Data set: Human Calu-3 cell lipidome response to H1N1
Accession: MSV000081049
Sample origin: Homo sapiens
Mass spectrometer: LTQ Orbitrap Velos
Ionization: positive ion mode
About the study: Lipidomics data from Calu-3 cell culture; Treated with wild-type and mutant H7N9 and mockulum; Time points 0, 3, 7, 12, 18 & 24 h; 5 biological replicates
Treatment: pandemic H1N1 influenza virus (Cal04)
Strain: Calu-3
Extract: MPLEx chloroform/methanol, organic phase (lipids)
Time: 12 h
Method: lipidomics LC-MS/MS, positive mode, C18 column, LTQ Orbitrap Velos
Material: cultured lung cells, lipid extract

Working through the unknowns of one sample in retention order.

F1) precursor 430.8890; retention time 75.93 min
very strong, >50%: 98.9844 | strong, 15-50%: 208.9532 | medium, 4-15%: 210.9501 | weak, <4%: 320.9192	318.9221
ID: Reads as inorganic or metal-containing ion. Confidence 0.80.

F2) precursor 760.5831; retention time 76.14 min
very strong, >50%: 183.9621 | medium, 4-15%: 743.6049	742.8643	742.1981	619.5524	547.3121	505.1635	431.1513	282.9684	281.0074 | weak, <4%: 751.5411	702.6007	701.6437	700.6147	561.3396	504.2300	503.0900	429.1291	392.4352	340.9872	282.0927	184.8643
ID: Ion formula probably C42H83NO8P+. This scan alone may not settle the call.

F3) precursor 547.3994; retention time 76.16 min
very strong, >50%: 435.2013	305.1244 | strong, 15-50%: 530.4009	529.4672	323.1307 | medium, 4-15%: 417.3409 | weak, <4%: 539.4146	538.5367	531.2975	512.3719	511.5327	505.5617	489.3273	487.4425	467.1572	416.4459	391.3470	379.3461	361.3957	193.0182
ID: The ion is C33H55O6+. This scan alone may not settle the call. Some main peaks are unassigned, so the spectrum may be mixed.

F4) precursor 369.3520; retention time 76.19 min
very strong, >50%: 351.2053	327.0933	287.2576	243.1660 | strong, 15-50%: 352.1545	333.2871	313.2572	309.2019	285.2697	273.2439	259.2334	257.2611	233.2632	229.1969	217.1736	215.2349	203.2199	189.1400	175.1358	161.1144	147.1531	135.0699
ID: The ion is C27H45+. This scan alone may not settle the call. Some main peaks are unassigned, so the spectrum may be mixed.

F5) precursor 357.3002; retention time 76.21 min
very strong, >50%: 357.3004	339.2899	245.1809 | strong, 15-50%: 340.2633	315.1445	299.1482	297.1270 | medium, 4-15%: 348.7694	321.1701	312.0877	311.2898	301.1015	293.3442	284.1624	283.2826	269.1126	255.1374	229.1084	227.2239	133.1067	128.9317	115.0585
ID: The ion is C21H41O4+.

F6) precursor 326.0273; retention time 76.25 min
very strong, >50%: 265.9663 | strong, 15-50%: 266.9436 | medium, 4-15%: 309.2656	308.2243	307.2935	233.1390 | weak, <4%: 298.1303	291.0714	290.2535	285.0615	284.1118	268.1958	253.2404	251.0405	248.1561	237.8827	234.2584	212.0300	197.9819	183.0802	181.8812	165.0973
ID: Reads as inorganic or metal-containing ion. This scan alone may not settle the call. Confidence 0.78.

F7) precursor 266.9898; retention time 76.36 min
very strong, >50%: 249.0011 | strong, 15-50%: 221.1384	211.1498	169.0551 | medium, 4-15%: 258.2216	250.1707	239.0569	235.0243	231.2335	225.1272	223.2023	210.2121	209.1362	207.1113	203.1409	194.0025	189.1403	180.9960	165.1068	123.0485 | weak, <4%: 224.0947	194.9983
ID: Reads as inorganic or metal-containing ion. This scan alone may not settle the call. Confidence 0.78.

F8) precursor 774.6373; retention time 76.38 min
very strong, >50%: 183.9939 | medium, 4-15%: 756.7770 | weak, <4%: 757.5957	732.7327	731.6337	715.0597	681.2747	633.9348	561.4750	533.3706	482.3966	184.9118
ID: Ion formula probably C44H89NO7P+.

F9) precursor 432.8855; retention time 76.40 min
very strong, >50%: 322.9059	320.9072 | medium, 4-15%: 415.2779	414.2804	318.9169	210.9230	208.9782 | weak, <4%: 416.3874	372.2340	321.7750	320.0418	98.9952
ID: Reads as inorganic or metal-containing ion. Confidence 0.80.

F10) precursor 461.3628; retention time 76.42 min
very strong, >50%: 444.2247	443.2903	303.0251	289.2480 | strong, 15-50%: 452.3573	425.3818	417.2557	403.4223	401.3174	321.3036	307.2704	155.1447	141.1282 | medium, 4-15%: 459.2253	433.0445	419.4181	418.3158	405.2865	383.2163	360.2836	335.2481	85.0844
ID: Ion formula probably C29H49O4+. Some main peaks are unassigned, so the spectrum may be mixed.

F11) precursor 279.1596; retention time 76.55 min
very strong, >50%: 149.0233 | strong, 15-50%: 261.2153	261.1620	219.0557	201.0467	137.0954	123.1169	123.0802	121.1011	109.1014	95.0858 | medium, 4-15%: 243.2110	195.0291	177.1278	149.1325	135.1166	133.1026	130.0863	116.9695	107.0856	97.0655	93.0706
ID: Likely formula C16H22O4 ([M+H]+, ion C16H23O4+). Class: Benzene and substituted derivatives. Confidence 0.95.
Ranked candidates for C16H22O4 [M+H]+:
  Dibutyl phthalate, CCCCOC(=O)c1ccccc1C(=O)OCCCC: 0.30
  Diisobutyl phthalate, CC(C)COC(=O)c1ccccc1C(=O)OCC(C)C: 0.07
  none of these: 0.63
Annotated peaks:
  93.0706: C7H9+
  95.0858: C7H11+
  97.0655: C6H9O+
  107.0856: C8H11+
  109.1014: C8H13+
  121.1011: C9H13+
  123.0802: C8H11O+
  123.1169: C9H15+
  135.1166: C10H15+
  137.0954: C9H13O+
  149.0233: C8H5O3+
  149.1325: C11H17+
  177.1278: C12H17O+

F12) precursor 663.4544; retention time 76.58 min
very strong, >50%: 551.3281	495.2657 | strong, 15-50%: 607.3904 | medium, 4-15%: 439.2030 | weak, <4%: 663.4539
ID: Likely Tris(2,4-di-tert-butylphenyl)phosphate, CC(C)(C)c1ccc(OP(=O)(Oc2ccc(C(C)(C)C)cc2C(C)(C)C)Oc2ccc(C(C)(C)C)cc2C(C)(C)C)c(C(C)(C)C)c1 (C42H63O4P, [M+H]+). Class: Organic phosphoric acids and derivatives. Confidence 0.80.
Ranked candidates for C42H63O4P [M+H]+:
  Tris(2,4-di-tert-butylphenyl)phosphate, CC(C)(C)c1ccc(OP(=O)(Oc2ccc(C(C)(C)C)cc2C(C)(C)C)Oc2ccc(C(C)(C)C)cc2C(C)(C)C)c(C(C)(C)C)c1: 0.80
  tris(3,5-ditert-butylphenyl) phosphate, CC(C)(C)c1cc(OP(=O)(Oc2cc(C(C)(C)C)cc(C(C)(C)C)c2)Oc2cc(C(C)(C)C)cc(C(C)(C)C)c2)cc(C(C)(C)C)c1: 0.04
  none of these: 0.16
Annotated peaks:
  439.2030: C26H32O4P+
  495.2657: C30H40O4P+
  551.3281: C34H48O4P+
  607.3904: C38H56O4P+
  663.4539: precursor

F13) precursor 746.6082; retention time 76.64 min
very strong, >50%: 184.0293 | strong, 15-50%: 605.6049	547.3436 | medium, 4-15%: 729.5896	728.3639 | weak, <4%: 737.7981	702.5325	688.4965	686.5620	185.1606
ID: Ion formula probably C42H85NO7P+. This scan alone may not settle the call. Confidence 0.69.
Annotated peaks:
  184.0293: C8H9O3P+•

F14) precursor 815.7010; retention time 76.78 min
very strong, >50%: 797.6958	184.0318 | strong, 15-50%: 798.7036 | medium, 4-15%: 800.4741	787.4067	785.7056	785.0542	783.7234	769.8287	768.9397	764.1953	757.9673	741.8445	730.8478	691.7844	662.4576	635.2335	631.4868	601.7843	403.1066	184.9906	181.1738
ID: Tentatively the lipid SM 42:1;O2 (C47H95N2O6P, [M+H]+). This scan alone may not settle the call. Confidence 0.54.

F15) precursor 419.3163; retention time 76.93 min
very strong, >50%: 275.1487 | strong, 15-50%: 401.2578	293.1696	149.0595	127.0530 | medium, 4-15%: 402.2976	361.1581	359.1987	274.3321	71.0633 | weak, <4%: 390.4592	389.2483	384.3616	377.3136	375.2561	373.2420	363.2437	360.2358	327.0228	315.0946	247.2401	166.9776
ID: The ion is C26H43O4+. This scan alone may not settle the call. Some main peaks are unassigned, so the spectrum may be mixed.

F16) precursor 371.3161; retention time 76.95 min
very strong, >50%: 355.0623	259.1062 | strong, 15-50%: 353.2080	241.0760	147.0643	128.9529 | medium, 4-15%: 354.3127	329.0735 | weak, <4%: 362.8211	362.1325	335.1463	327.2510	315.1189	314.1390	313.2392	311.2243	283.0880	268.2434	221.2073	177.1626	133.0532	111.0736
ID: The ion is C22H43O4+. This scan alone may not settle the call. Some main peaks are unassigned, so the spectrum may be mixed.

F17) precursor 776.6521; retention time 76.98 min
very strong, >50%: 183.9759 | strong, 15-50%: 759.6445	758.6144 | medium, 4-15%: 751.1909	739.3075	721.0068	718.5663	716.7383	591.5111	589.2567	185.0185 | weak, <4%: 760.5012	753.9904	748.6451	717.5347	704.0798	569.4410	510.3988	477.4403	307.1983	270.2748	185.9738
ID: Ion formula probably C44H91NO7P+. This scan alone may not settle the call. Confidence 0.72.
Annotated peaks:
  591.5111: C34H72O5P+

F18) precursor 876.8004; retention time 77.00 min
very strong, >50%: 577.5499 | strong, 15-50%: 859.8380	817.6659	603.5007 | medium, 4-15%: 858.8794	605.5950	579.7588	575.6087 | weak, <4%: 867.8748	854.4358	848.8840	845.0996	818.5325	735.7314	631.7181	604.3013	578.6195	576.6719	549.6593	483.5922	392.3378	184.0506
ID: Ion formula probably C55H106NO6+.

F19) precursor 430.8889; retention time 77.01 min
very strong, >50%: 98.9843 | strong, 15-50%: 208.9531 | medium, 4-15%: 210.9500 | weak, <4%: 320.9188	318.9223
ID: Reads as inorganic or metal-containing ion. Confidence 0.80.

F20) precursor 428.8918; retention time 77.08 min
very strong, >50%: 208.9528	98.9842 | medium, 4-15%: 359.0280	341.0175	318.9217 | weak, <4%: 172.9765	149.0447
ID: [M+H]+ of C9H15Cl6O4P; probably Tris(1,3-dichloro-2-propyl) phosphate, O=P(OC(CCl)CCl)(OC(CCl)CCl)OC(CCl)CCl or a near isomer. Class: Organic phosphoric acids and derivatives. Confidence 0.77.
Ranked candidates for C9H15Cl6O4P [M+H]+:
  Tris(1,3-dichloro-2-propyl) phosphate, O=P(OC(CCl)CCl)(OC(CCl)CCl)OC(CCl)CCl: 0.40
  none of these: 0.60
Annotated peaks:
  208.9528: C3H8Cl2O4P+

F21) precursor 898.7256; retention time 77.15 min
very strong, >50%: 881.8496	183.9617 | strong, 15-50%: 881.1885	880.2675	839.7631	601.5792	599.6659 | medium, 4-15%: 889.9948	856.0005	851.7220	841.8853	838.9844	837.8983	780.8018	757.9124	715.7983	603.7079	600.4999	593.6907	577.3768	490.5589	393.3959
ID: Ion formula probably C52H101NO8P+. This scan alone may not settle the call.

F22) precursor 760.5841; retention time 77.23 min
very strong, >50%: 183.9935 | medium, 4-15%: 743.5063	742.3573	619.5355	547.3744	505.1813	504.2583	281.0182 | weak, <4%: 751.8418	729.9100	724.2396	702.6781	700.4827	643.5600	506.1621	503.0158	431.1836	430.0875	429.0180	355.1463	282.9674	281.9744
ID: Ion formula probably C42H83NO8P+. This scan alone may not settle the call.
